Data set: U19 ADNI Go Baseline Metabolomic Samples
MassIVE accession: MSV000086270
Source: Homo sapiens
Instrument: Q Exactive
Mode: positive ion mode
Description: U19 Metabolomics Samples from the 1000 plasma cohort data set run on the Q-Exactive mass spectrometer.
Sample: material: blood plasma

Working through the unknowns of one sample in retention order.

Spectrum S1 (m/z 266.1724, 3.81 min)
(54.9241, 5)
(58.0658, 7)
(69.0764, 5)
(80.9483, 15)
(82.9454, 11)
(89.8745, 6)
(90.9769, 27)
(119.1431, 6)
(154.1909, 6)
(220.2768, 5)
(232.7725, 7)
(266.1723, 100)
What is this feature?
The ion is C13H25NNaO3+. Another ion of the same compound would help confirm this.

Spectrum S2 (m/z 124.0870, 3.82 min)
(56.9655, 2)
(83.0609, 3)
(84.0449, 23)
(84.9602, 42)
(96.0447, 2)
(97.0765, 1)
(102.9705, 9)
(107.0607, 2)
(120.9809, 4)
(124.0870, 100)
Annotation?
Ion formula probably C6H10N3+. The call may need more than this one scan.

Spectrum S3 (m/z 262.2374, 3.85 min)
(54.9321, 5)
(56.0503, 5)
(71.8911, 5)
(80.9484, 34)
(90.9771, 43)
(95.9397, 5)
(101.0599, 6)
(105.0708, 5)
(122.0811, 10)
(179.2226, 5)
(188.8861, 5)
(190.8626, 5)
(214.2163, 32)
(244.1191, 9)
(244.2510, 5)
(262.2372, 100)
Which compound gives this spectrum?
Ion formula probably C14H32NO3+. This scan alone may not settle the call.

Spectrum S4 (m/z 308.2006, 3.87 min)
(50.9237, 5)
(50.9371, 4)
(50.9714, 4)
(72.0814, 6) (C4H10N+)
(80.9483, 26)
(90.0162, 5)
(90.9771, 25)
(91.0547, 15) (C7H7+)
(100.0760, 100) (C5H10NO+)
(101.0793, 13)
(105.0703, 13) (C8H9+)
(122.9410, 6)
(143.0854, 44) (C11H11+)
(149.1779, 6)
(155.0704, 6)
(158.8793, 5)
(181.1012, 9) (C14H13+)
(190.0061, 6)
(228.0994, 6)
(308.2004, 38) (precursor)
Which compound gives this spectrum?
Ion formula probably C21H26NO+. Confidence 0.83.
Chance of each structure for C21H27NO2 [M+H-H2O]+: 1-morpholin-4-yl-2,3-diphenylpentan-3-ol, CCC(O)(c1ccccc1)C(CN1CCOCC1)c1ccccc1: 11%; Norpropoxyphene, CCC(=O)OC(Cc1ccccc1)(c1ccccc1)C(C)CNC: 8%; other: 81%

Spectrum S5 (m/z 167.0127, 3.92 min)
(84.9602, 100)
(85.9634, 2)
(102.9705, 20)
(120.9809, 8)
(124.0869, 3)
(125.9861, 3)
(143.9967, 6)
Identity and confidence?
Likely inorganic or metal-containing ion. Confidence 0.80.

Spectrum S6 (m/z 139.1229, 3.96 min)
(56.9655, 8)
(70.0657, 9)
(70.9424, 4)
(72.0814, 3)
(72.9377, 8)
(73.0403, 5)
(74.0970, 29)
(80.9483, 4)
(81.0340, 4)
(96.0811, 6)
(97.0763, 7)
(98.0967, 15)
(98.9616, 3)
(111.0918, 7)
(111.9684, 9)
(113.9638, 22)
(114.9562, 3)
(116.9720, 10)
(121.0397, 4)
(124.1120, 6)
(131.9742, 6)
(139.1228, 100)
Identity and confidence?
Ion formula probably C8H15N2+. The call may need more than this one scan.

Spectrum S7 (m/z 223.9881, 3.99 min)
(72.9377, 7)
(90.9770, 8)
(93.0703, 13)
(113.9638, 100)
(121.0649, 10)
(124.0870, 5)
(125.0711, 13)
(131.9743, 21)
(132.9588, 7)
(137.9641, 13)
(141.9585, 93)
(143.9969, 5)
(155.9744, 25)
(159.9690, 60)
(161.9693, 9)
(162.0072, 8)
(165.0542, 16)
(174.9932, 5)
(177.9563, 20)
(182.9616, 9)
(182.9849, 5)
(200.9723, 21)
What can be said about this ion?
Likely inorganic or metal-containing ion. Confidence 0.80.

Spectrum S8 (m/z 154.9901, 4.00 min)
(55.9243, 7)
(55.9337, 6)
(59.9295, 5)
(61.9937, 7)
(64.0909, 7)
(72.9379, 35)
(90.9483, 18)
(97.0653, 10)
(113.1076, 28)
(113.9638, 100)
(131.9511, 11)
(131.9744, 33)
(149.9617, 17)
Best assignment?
Likely inorganic or metal-containing ion. Confidence 0.80.
